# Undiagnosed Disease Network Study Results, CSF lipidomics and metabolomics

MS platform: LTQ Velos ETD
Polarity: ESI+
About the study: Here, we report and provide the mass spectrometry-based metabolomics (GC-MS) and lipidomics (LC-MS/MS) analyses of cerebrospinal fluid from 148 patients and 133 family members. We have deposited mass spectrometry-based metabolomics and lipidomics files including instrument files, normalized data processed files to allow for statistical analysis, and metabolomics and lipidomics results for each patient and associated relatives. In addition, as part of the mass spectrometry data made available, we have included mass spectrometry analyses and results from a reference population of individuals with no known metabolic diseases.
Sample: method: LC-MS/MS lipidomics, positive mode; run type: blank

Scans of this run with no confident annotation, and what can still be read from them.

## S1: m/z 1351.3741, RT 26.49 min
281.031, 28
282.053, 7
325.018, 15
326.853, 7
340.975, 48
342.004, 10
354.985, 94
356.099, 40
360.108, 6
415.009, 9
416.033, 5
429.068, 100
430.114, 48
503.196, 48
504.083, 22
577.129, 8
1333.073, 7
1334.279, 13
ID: Reads as siloxane background ion. This scan alone may not settle the call. (p = 0.93)

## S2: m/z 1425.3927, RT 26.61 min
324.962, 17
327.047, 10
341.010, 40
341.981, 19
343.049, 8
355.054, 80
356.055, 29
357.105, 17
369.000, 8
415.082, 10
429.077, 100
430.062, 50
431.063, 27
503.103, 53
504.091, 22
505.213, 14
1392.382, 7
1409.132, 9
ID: Reads as siloxane background ion. This scan alone may not settle the call. (p = 0.93)

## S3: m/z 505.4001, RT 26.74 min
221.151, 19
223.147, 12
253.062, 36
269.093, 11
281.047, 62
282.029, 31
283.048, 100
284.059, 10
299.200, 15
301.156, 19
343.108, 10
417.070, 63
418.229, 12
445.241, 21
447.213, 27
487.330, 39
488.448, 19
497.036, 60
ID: Tentative composition C30H53N2O4+. This scan alone may not settle the call. Much of the strong signal is not assigned to this ion.

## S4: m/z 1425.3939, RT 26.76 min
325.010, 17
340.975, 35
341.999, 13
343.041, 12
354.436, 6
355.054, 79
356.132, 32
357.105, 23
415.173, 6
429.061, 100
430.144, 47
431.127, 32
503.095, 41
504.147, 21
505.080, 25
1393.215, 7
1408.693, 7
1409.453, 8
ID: Reads as siloxane background ion. This scan alone may not settle the call. (p = 0.93)

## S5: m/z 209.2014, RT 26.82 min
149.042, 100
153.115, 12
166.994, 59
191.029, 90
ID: Tentative composition C13H25N2+. This scan alone may not settle the call. Much of the strong signal is not assigned to this ion.

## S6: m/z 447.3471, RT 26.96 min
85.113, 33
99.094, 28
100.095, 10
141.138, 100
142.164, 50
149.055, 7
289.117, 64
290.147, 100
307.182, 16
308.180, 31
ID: Ion formula C28H47O4+; adduct and structure open. This scan alone may not settle the call. Much of the strong signal is not assigned to this ion.

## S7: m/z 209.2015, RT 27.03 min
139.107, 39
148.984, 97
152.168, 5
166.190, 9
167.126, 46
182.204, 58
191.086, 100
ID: Ion formula C13H25N2+; adduct and structure open. This scan alone may not settle the call. Much of the strong signal is not assigned to this ion.

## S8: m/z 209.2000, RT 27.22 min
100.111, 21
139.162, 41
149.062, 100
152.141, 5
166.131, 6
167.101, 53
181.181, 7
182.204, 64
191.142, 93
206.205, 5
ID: Tentative composition C13H25N2+. This scan alone may not settle the call. Much of the strong signal is not assigned to this ion.

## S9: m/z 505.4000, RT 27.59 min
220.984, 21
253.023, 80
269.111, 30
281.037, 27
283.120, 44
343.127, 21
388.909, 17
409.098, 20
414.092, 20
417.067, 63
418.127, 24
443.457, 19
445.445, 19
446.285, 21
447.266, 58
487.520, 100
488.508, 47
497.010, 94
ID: Tentative composition C30H53N2O4+. This scan alone may not settle the call.

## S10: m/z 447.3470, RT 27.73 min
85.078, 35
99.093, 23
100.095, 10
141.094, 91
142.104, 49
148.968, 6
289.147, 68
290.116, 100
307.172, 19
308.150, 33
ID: Tentative composition C28H47O4+. Much of the strong signal is not assigned to this ion.

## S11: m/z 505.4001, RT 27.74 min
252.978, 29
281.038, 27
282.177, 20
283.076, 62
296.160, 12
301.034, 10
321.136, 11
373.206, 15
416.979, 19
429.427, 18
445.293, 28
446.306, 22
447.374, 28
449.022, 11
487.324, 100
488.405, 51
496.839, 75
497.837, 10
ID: Tentative composition C30H53N2O4+. This scan alone may not settle the call. Much of the strong signal is not assigned to this ion.

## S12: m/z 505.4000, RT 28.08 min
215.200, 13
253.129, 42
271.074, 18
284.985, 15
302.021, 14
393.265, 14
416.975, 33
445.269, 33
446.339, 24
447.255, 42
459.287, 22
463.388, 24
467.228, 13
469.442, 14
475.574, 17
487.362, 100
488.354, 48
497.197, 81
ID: Precursor loses C2H2O to 463.388. Ion formula C30H53N2O4+; adduct and structure open. This scan alone may not settle the call.

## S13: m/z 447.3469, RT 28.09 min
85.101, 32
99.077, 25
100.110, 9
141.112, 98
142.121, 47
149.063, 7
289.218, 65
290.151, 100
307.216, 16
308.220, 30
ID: Assigned ions: 289.218 C19H29O2+, 85.101 C6H13+. Tentative composition C28H47O4+. Much of the strong signal is not assigned to this ion.

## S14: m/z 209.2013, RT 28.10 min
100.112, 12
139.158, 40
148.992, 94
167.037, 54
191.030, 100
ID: Ion formula C13H25N2+; adduct and structure open. This scan alone may not settle the call. Much of the strong signal is not assigned to this ion.

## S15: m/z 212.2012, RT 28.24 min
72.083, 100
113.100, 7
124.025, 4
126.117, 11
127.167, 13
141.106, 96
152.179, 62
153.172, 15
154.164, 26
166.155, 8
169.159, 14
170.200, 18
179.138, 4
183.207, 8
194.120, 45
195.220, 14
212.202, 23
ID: Tentative composition C13H26NO+. Much of the strong signal is not assigned to this ion.

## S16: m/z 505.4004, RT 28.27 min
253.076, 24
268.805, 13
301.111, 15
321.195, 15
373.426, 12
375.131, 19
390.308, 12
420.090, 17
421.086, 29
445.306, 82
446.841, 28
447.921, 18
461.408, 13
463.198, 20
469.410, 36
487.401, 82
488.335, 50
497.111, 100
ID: Tentative composition C30H53N2O4+. This scan alone may not settle the call.

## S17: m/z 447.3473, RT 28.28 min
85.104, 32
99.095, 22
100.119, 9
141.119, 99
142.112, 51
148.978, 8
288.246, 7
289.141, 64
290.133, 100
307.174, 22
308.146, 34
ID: Tentative composition C28H47O4+. This scan alone may not settle the call. Much of the strong signal is not assigned to this ion.

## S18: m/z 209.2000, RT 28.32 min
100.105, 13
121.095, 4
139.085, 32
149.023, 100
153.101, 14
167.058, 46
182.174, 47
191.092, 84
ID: Tentative composition C13H25N2+. This scan alone may not settle the call. Much of the strong signal is not assigned to this ion.

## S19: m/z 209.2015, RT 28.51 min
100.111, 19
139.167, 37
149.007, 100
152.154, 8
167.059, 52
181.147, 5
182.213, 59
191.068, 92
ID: Ion formula C13H25N2+; adduct and structure open. This scan alone may not settle the call. Much of the strong signal is not assigned to this ion.

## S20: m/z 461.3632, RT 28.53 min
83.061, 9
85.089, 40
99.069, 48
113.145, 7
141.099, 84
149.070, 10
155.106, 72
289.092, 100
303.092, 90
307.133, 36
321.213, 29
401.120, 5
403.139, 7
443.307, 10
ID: Tentative composition C29H49O4+. Another ion of the same compound would help confirm this. Much of the strong signal is not assigned to this ion.

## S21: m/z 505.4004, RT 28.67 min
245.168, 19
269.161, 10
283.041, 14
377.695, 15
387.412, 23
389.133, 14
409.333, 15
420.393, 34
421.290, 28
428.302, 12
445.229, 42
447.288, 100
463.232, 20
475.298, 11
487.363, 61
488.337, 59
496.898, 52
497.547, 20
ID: Tentative composition C30H53N2O4+. This scan alone may not settle the call.

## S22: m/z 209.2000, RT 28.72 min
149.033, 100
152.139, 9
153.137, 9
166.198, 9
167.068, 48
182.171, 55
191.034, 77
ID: Tentative composition C13H25N2+. This scan alone may not settle the call. Much of the strong signal is not assigned to this ion.

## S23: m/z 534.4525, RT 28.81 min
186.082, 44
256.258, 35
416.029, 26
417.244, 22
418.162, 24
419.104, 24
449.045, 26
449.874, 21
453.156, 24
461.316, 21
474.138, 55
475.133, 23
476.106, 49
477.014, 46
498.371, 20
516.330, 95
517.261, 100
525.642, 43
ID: Tentative composition C33H60NO4+. This scan alone may not settle the call.

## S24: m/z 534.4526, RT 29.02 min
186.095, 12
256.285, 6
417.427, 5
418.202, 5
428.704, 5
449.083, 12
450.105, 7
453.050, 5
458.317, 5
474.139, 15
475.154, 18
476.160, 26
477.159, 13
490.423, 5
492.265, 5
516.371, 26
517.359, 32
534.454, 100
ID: Tentative composition C33H60NO4+. This scan alone may not settle the call. Much of the strong signal is not assigned to this ion.

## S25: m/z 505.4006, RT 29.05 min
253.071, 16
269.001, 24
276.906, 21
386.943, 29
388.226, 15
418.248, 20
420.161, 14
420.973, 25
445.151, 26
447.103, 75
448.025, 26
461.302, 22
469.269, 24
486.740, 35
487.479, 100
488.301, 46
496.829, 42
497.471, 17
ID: Tentative composition C30H53N2O4+. This scan alone may not settle the call. Much of the strong signal is not assigned to this ion.
